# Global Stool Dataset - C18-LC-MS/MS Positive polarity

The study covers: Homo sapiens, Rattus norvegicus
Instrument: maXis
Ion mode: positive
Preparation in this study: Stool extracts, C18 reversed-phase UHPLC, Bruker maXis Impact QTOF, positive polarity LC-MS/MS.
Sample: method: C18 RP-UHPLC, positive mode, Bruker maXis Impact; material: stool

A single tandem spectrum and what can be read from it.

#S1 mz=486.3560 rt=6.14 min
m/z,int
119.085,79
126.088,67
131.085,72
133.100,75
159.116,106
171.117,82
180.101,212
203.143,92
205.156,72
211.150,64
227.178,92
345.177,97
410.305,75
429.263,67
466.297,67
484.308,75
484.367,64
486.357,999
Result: Unknown.
